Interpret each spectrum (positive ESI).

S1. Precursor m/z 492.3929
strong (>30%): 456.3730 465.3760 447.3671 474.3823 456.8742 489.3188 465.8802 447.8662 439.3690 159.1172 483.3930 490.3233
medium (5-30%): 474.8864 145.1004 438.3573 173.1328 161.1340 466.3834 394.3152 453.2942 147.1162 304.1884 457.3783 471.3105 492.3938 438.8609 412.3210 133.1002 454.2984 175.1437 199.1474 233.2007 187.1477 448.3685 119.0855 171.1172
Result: Mass differences fit H2O to 474.3823, 2 H2O to 456.3730. Low-mass fragments fit 173.1328 C13H17+, 171.1172 C13H15+, 159.1172 C12H15+, 119.0855 C9H11+. No confident formula. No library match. RT = 4.2 min

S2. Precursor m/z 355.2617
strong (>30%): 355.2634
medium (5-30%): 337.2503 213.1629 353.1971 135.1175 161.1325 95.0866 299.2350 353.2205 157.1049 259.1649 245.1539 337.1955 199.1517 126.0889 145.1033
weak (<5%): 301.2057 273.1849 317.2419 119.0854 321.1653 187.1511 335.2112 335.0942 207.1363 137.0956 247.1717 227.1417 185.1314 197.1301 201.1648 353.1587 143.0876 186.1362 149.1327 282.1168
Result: Ion formula C24H35O2+; adduct and structure open. RT = 4.4 min

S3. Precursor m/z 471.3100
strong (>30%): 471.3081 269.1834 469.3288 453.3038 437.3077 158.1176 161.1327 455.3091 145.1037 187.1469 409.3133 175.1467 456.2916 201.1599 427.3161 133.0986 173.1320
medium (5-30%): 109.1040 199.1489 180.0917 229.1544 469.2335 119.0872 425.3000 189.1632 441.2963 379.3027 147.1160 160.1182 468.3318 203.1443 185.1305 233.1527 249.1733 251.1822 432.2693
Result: Ion formula probably C29H43O5+. RT = 4.5 min

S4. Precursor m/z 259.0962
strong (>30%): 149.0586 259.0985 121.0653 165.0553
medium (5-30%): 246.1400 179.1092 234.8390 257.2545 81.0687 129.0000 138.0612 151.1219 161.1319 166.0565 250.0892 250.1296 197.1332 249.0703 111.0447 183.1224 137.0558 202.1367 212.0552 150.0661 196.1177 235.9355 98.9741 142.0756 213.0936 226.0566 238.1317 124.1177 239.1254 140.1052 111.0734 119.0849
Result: Likely formula C15H14O4 ([M+H]+, ion C15H15O4+). RT = 4.4 min.
Annotated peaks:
  81.0687 C6H9+
  111.0447 C6H7O2+
  119.0849 C9H11+
  121.0653 C8H9O+
  149.0586 C9H9O2+
  165.0553 C9H9O3+
  259.0985 precursor

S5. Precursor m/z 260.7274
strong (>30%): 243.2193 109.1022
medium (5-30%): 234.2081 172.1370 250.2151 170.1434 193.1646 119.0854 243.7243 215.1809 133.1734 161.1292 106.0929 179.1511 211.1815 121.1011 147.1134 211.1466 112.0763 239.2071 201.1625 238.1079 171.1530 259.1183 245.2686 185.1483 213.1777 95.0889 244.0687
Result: No confident formula. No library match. RT = 4.1 min

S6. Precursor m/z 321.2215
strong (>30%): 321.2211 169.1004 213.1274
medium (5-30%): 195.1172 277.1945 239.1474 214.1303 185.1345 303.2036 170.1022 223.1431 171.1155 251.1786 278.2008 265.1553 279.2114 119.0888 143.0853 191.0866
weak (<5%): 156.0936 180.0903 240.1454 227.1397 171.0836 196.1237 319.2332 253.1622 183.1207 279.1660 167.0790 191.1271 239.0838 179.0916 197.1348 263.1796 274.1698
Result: Ion formula probably C23H29O+. May be an in-source fragment. RT = 4.3 min.
Annotated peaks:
  143.0853 C11H11+
  169.1004 C13H13+
  171.1155 C13H15+
  191.0866 C15H11+
  195.1172 C15H15+
  213.1274 C15H17O+
  251.1786 C19H23+
  263.1796 C20H23+
  277.1945 C21H25+
  279.2114 C21H27+
  321.2211 precursor

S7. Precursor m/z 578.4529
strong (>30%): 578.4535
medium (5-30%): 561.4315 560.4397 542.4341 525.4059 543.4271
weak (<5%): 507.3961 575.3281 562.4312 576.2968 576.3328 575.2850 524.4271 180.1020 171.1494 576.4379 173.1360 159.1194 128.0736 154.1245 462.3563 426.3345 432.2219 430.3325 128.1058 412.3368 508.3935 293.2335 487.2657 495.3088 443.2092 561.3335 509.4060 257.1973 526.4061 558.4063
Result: Mass differences fit H2O to 560.4397, 2 H2O to 542.4341. Tentative formulas, best first: C31H65NO6P+ (score 0.79, explains 58%). The first would be C31H64NO6P as [M+H]+. Under C31H65NO6P+: assigned ions: 561.4315 C31H62O6P+, 560.4397 C31H63NO5P+, 542.4341 C31H61NO4P+, 526.4061 C30H57NO4P+, 525.4059 C31H58O4P+, 508.3935 C30H55NO3P+, 507.3961 C31H56O3P+, 426.3345 C21H49NO5P+, 180.1020 C10H14NO2+, 128.1058 C7H14NO+. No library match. RT = 4.2 min

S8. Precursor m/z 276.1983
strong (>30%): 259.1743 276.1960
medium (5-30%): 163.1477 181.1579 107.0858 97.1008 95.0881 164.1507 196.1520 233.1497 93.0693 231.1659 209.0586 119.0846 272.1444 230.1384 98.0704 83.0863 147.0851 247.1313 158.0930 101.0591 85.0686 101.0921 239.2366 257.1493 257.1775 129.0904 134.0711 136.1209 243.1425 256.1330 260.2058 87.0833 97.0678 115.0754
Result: Tentative formulas, best first: C14H30NO2S+ (score 0.53, explains 58%). The first would be C14H29NO2S as [M+H]+. Under C14H30NO2S+: assigned ions: 259.1743 C14H27O2S+, 181.1579 C12H21O+, 163.1477 C12H19+, 147.0851 C7H15OS+, 129.0904 C7H13O2+, 119.0846 C9H11+, 115.0754 C6H11O2+, 107.0858 C8H11+, 101.0591 C5H9O2+, 97.1008 C7H13+, 93.0693 C7H9+, 83.0863 C6H11+. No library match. RT = 5.1 min

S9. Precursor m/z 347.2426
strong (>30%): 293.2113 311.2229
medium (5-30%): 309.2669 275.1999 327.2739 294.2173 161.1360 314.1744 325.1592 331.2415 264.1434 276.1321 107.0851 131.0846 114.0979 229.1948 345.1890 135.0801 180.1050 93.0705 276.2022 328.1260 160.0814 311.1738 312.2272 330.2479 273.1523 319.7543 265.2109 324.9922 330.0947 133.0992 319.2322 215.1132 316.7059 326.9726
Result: Likely formula C18H34O6 ([M+H]+, ion C18H35O6+). Class: Fatty Acyls. RT = 4.4 min.
Annotated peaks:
  93.0705 C7H9+
  107.0851 C8H11+
  131.0846 C10H11+
  135.0801 C9H11O+
  229.1948 C17H25+
  275.1999 C18H27O2+
  293.2113 C18H29O3+
  311.2229 C18H31O4+
Possible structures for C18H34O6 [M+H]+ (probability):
  Phloionic acid, O=C(O)CCCCCCCC(O)C(O)CCCCCCCC(=O)O 38%
  not listed 62%

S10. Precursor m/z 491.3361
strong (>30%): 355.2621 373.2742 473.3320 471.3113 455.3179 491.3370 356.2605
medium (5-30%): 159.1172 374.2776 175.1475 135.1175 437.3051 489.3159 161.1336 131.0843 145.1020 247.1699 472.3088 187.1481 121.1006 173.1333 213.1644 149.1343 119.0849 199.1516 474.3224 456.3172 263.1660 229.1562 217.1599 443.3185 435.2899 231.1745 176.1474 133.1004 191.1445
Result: Ion formula probably C29H47O6+. RT = 4.4 min.
Annotated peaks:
  119.0849 C9H11+
  121.1006 C9H13+
  131.0843 C10H11+
  133.1004 C10H13+
  135.1175 C10H15+
  145.1020 C11H13+
  159.1172 C12H15+
  161.1336 C12H17+
  173.1333 C13H17+
  175.1475 C13H19+
  187.1481 C14H19+
  191.1445 C13H19O+
  213.1644 C16H21+
  217.1599 C15H21O+
  231.1745 C16H23O+
  247.1699 C16H23O2+
  263.1660 C16H23O3+
  355.2621 C24H35O2+
  373.2742 C24H37O3+
  437.3051 C29H41O3+
  443.3185 C28H43O4+
  455.3179 C29H43O4+
  491.3370 precursor

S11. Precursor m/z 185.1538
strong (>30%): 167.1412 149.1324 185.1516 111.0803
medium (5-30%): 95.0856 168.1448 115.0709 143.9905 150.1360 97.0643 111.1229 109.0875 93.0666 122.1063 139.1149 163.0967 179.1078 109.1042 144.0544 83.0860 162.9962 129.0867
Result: Mass differences fit 2 H2O to 149.1324. Low-mass fragments fit 95.0856 C7H11+, 83.0860 C6H11+. No confident formula. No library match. RT = 4.4 min

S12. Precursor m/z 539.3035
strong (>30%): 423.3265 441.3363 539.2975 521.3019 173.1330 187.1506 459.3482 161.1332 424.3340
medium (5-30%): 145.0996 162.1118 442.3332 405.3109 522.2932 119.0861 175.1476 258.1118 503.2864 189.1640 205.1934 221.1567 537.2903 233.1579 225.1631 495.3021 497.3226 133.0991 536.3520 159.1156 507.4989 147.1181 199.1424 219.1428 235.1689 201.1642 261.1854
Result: Mass differences fit SO3 to 459.3482. Low-mass fragments fit 173.1330 C13H17+, 161.1332 C12H17+, 147.1181 C11H15+, 119.0861 C9H11+. No confident formula. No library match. RT = 5.1 min

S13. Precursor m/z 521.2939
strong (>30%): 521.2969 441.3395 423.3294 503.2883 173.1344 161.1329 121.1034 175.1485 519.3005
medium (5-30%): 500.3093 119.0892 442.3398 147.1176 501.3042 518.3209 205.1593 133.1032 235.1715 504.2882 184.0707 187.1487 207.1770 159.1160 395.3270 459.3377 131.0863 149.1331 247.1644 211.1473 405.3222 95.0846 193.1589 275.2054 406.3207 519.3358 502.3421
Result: Mass differences fit SO3 to 441.3395. Low-mass fragments fit 161.1329 C12H17+, 149.1331 C11H17+, 147.1176 C11H15+, 131.0863 C10H11+. No confident formula. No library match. RT = 5.0 min

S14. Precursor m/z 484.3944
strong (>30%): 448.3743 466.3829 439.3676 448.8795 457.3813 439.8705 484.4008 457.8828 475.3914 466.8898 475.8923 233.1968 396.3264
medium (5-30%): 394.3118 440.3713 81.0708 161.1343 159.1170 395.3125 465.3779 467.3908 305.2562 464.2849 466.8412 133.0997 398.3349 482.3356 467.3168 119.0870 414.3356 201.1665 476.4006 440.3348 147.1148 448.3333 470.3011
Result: Mass differences fit H2O to 466.3829, HCN to 457.3813, 2 H2O to 448.3743. Low-mass fragments fit 159.1170 C12H15+, 81.0708 C6H9+. No confident formula. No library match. RT = 5.0 min

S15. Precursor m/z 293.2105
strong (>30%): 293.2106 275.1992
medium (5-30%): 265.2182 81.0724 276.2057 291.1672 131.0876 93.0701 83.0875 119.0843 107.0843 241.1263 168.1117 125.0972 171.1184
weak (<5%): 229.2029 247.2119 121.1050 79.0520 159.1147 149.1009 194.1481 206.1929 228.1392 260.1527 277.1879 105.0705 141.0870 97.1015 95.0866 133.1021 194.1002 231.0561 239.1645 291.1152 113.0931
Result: Ion formula C18H29O3+; adduct and structure open. RT = 4.3 min

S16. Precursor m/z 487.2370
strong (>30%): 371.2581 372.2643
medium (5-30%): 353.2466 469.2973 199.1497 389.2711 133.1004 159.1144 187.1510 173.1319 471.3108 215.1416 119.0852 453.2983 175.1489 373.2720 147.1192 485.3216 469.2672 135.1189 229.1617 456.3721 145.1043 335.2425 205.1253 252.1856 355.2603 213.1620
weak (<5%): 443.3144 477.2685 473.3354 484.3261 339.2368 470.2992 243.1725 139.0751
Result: Ion formula probably C24H39O8S+. RT = 4.3 min

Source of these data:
Source: Mus musculus
MS platform: maXis
Material: cecum
Treatment: control with PIC
Project: CalTech murine model autism study
MassIVE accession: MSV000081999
